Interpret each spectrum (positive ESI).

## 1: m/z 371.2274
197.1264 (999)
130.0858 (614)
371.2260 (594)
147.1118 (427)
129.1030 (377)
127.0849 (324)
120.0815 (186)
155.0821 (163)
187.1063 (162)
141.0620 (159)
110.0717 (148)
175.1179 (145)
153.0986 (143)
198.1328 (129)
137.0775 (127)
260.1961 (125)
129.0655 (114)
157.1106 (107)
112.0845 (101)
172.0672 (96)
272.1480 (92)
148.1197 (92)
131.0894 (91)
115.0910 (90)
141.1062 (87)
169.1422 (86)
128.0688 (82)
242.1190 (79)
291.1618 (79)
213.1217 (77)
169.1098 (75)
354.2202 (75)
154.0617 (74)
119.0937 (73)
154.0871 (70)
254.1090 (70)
Tentative composition C17H31N4O5+. Eluted at 3.3 min.

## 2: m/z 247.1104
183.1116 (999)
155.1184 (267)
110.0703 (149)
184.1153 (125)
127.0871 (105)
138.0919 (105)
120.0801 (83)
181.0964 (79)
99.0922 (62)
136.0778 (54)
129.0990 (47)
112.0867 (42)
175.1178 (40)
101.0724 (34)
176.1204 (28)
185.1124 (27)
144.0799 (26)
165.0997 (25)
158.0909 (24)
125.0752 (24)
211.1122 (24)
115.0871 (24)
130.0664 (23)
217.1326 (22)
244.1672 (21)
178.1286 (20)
Tentative composition C10H19N2O3S+. This spectrum alone may not be enough to confirm it. Estimated probability 0.54. Eluted at 3.5 min.
Assigned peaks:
99.0922: C5H11N2+
120.0801: C8H10N+
136.0778: C5H14NOS+
181.0964: C9H13N2O2+ loss of CH6OS
183.1116: C9H15N2O2+ loss of CH4OS

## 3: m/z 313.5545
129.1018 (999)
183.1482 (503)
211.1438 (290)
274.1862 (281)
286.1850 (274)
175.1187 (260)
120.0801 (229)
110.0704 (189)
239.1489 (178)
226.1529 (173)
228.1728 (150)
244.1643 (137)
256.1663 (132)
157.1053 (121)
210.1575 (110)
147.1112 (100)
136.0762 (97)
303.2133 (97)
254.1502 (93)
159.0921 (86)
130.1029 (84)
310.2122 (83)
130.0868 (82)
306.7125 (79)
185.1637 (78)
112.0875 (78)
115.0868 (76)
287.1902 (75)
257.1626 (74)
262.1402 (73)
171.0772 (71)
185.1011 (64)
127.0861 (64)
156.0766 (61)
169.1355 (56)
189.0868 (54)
By mass alone: 110.0704 C5H8N3+. Often a marker: 110.0704 (histidine immonium); isomers are possible. No confident formula. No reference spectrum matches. Eluted at 3.7 min.

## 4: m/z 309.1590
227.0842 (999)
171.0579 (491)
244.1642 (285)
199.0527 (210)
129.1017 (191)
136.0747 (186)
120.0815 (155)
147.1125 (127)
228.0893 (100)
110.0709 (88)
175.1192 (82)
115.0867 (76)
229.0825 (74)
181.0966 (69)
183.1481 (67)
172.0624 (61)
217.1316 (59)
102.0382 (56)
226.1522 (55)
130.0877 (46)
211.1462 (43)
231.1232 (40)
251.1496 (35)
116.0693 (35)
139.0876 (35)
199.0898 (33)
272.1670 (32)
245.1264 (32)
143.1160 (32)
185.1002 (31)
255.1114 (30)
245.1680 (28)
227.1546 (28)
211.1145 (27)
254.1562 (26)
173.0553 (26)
By mass alone: 129.1017 C6H13N2O+, 115.0867 C5H11N2O+. No confident formula. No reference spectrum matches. Eluted at 3.8 min.

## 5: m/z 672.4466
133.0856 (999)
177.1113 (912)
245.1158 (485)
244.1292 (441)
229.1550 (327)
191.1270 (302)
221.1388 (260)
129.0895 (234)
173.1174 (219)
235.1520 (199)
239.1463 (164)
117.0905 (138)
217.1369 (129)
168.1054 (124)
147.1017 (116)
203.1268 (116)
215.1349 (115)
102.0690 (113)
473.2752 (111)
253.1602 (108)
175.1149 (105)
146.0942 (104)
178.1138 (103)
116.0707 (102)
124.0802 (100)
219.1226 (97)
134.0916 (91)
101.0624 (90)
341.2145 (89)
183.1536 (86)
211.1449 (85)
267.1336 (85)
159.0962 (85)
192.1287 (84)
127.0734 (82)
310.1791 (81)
By mass alone: 173.1174 C9H17O3+, 147.1017 C7H15O3+, 133.0856 C6H13O3+, 116.0707 C5H10NO2+. Often a marker: 133.0856 (polyethylene glycol unit); isomers are possible. No confident formula. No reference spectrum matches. Eluted at 6.8 min.

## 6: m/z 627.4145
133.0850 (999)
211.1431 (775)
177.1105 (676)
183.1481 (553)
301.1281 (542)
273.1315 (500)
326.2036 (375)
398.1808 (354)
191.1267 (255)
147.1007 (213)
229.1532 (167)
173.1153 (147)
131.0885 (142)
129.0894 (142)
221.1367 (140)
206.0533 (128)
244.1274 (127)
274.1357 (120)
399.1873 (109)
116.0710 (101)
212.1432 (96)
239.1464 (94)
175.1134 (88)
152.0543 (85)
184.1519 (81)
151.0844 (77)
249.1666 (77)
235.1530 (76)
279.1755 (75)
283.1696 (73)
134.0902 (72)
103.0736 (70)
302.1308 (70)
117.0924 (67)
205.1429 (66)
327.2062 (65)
By mass alone: 116.0710 C5H10NO2+. No confident formula. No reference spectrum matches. Eluted at 6.9 min.

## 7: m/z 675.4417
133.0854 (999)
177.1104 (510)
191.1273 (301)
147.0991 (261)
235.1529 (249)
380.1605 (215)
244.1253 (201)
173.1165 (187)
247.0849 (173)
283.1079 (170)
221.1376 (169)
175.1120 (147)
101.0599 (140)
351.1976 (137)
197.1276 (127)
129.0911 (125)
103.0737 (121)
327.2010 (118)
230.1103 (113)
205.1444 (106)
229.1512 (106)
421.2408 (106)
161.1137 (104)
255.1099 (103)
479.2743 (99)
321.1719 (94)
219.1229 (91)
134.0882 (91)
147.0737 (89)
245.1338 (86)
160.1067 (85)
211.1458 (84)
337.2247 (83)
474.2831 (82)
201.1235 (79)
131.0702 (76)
By mass alone: 160.1067 C6H14N3O2+, 133.0854 C6H13O3+, 131.0702 C6H11O3+, 129.0911 C7H13O2+, 101.0599 C5H9O2+. Often a marker: 133.0854 (polyethylene glycol unit); isomers are possible. No confident formula. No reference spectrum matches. Eluted at 7.2 min.

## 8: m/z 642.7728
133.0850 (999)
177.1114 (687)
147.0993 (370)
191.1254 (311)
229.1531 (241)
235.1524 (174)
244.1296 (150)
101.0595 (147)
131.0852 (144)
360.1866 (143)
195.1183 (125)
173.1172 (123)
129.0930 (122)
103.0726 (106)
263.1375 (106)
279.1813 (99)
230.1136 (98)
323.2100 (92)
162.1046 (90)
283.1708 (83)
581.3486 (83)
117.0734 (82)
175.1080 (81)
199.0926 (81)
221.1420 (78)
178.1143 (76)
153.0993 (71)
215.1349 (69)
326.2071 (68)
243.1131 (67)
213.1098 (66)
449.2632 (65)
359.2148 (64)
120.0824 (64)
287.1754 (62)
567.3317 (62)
By mass alone: 173.1172 C9H17O3+, 131.0852 C10H11+, 101.0595 C5H9O2+. No confident formula. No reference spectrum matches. Eluted at 7.3 min.

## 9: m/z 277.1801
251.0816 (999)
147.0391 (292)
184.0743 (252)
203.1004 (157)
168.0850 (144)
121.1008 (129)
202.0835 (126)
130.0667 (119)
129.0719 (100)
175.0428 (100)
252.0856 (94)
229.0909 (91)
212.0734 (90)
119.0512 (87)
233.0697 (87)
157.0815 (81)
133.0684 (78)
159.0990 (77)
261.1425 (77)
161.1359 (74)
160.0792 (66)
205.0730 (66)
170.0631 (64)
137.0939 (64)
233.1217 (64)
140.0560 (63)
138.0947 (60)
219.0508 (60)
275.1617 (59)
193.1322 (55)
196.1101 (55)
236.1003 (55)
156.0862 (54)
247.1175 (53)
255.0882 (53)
Tentative composition C17H25O3+. This scan alone may not settle the call. Much of the strong signal is not assigned to this ion. Eluted at 8.1 min.

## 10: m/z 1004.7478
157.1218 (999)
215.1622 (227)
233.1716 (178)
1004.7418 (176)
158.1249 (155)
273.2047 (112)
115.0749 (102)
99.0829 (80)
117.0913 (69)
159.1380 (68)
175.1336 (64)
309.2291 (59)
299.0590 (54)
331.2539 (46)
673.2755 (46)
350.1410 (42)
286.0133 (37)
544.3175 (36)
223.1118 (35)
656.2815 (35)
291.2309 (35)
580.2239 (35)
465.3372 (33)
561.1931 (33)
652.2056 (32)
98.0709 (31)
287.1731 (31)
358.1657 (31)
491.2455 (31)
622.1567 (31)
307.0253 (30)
By mass alone: 159.1380 C9H19O2+, 157.1218 C9H17O2+, 117.0913 C6H13O2+, 115.0749 C6H11O2+. No confident formula. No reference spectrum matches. Eluted at 10.0 min.

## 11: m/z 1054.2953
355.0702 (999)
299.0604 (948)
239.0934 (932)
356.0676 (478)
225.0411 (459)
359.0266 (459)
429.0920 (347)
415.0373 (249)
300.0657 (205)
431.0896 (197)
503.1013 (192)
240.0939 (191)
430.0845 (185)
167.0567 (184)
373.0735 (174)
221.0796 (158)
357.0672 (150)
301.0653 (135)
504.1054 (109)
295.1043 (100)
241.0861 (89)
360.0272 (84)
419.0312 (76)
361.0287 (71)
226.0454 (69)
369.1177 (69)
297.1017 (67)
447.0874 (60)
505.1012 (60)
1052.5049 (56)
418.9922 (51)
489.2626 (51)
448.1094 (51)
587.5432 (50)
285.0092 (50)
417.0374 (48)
Reads as siloxane background ion. Estimated probability 0.95. Eluted at 10.0 min.

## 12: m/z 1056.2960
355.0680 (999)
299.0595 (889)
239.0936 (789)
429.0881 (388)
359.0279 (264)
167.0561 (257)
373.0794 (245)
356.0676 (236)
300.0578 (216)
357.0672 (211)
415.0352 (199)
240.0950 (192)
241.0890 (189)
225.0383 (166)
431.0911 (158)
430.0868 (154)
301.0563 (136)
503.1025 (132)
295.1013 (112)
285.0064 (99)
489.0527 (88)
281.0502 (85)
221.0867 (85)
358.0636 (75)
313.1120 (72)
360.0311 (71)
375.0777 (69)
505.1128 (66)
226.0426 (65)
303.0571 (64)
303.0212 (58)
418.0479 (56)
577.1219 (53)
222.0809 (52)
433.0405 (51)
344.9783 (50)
Reads as siloxane background ion. Estimated probability 0.95. Eluted at 10.0 min.

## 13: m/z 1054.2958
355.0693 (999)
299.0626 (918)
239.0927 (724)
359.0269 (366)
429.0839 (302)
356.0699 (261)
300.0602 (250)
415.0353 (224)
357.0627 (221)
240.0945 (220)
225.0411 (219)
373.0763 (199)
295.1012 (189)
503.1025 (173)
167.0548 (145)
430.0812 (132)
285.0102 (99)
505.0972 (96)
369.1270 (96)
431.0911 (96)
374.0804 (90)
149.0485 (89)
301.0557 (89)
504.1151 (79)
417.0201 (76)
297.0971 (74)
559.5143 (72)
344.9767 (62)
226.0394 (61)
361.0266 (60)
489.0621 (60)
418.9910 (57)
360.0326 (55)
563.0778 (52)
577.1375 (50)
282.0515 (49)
Reads as siloxane background ion. Estimated probability 0.95. Eluted at 10.7 min.

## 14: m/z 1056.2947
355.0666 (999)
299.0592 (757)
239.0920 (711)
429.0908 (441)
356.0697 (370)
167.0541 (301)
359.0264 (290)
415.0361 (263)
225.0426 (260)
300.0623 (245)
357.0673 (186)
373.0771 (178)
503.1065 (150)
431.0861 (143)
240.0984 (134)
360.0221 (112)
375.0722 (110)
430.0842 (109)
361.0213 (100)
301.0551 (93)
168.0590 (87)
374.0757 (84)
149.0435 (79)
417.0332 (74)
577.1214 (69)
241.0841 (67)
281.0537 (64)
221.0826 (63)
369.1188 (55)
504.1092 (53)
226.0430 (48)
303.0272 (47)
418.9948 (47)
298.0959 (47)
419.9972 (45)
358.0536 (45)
Reads as siloxane background ion. Estimated probability 0.95. Eluted at 10.7 min.

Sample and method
Species: Staphylococcus aureus
MS platform: maXis
Run details: treatment: monoculture; method: C18 reversed phase, ESI positive, maXis Q-TOF; setting: anaerobic culture; material: culture supernatant XAD16 extract; medium: BHI liquid medium; strain: JE2
Dataset: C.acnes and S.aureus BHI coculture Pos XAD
